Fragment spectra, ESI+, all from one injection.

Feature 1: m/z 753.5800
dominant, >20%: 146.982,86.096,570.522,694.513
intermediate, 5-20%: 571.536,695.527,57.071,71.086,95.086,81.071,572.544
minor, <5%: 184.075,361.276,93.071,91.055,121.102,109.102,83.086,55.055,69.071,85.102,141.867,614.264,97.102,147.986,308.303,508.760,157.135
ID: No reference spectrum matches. No formula scored well. Observed at 352 s.

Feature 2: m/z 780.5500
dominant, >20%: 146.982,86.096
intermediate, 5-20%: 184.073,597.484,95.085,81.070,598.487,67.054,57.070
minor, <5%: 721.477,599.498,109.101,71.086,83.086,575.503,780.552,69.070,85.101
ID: Likely formula C42H80NO8P ([M+Na]+, ion C42H80NNaO8P+). Confidence 0.82. Observed at 358 s.
Peak assignments: 57.070 = C4H9+; 67.054 = C5H7+; 71.086 = C5H11+; 81.070 = C6H9+; 86.096 = C5H12N+; 95.085 = C7H11+; 109.101 = C8H13+; 146.982 = C2H5NaO4P+; 721.477 = C39H71NaO8P+; 780.552 = precursor

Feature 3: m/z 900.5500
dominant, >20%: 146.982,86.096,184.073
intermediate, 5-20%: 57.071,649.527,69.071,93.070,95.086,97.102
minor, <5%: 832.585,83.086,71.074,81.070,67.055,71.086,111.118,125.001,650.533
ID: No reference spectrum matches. No formula scored well. Observed at 358 s.

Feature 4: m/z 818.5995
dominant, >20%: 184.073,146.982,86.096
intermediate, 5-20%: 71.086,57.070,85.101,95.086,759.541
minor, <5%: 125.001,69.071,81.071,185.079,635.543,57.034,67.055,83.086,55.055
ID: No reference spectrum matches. No formula scored well. Observed at 360 s.

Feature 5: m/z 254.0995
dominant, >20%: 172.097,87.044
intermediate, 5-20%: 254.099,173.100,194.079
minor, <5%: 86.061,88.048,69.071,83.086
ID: [M+Na]+ of C10H17NO5; best candidate, uncertain: 2-[acetyl(2-acetyloxyethyl)amino]ethyl acetate, CC(=O)OCCN(CCOC(C)=O)C(C)=O. Likely class: Carboxylic acids and derivatives. Confidence 0.65. Observed at 361 s.
Peak assignments: 87.044 = C4H7O2+; 172.097 = C8H14NO3+; 194.079 = C8H13NNaO3+; 254.099 = precursor
Candidates for C10H17NO5 [M+Na]+, with the chance of each: 2-[acetyl(2-acetyloxyethyl)amino]ethyl acetate, CC(=O)OCCN(CCOC(C)=O)C(C)=O (65%); other (35%)

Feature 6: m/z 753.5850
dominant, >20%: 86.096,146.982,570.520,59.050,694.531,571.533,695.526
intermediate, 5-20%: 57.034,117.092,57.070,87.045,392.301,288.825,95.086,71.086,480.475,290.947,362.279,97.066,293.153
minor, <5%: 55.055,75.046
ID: Likely the lipid SM 36:1;O2 (C41H83N2O6P, [M+Na]+). This scan alone may not settle the call. Confidence 0.74. Observed at 363 s.
Peak assignments: 55.055 = C4H7+; 57.034 = C3H5O+; 57.070 = C4H9+; 59.050 = C3H7O+; 71.086 = C5H11+; 86.096 = C5H12N+; 87.045 = C4H7O2+; 95.086 = C7H11+; 97.066 = C6H9O+; 117.092 = C6H13O2+; 146.982 = C2H5NaO4P+; 480.475 = C31H62NO2+

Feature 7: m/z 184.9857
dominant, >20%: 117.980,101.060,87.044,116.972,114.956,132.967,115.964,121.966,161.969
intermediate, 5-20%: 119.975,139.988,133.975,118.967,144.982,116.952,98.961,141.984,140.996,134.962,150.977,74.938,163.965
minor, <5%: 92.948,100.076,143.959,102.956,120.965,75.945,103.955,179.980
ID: Likely inorganic or metal-containing ion. Confidence 0.80. Observed at 364 s.

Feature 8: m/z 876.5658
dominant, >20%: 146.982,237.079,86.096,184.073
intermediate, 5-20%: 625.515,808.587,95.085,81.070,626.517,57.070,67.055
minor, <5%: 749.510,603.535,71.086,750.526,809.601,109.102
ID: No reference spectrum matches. No formula scored well. Observed at 366 s.

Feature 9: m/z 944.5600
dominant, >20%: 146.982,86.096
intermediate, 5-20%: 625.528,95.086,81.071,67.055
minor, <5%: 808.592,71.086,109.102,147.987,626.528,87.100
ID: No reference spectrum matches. No formula scored well. Observed at 367 s.

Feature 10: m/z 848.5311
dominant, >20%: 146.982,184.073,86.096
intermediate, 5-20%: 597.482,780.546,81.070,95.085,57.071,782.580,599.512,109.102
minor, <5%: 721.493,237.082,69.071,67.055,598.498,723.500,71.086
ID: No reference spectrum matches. No formula scored well. Observed at 367 s.

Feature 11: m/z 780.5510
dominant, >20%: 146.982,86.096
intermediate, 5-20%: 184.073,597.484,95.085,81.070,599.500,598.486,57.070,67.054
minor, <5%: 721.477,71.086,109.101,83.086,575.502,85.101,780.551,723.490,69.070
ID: Likely formula C42H80NO8P ([M+Na]+, ion C42H80NNaO8P+). Confidence 0.82. Observed at 368 s.
Peak assignments: 57.070 = C4H9+; 67.054 = C5H7+; 71.086 = C5H11+; 81.070 = C6H9+; 83.086 = C6H11+; 86.096 = C5H12N+; 95.085 = C7H11+; 109.101 = C8H13+; 146.982 = C2H5NaO4P+; 721.477 = C39H71NaO8P+; 780.551 = precursor

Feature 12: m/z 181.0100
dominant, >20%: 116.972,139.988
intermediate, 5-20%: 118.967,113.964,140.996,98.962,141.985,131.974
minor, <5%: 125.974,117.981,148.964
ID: Likely inorganic or metal-containing ion. This scan alone may not settle the call. Confidence 0.53. Observed at 370 s.

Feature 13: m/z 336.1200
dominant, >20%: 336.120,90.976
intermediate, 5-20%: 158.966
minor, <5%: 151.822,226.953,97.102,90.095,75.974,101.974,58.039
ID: Composition C18H19NNaO4+; not identified further. Another ion of the same compound would help confirm this. Observed at 371 s.

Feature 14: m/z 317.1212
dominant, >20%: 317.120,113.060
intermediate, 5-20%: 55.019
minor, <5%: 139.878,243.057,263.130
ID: Tentative composition C12H22NaO8+. Another ion of the same compound would help confirm this. Confidence 0.84. Observed at 371 s.
Peak assignments: 55.019 = C3H3O+; 113.060 = C6H9O2+; 317.120 = precursor

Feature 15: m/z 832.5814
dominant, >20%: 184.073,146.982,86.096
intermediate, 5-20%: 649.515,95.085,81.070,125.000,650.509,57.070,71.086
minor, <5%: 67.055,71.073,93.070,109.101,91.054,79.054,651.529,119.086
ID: Tentative composition C46H84NNaO8P+. Confidence 0.81. Observed at 372 s.
Peak assignments: 57.070 = C4H9+; 67.055 = C5H7+; 71.086 = C5H11+; 81.070 = C6H9+; 86.096 = C5H12N+; 95.085 = C7H11+; 146.982 = C2H5NaO4P+

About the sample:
Instrument: Q Exactive
Preparation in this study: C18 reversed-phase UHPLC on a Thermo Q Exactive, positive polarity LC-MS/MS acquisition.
Run type: standard
Method: C18 RP-UHPLC, positive mode, Q Exactive
Study: ONR HumanStudy
Keywords: Sleep
Accession: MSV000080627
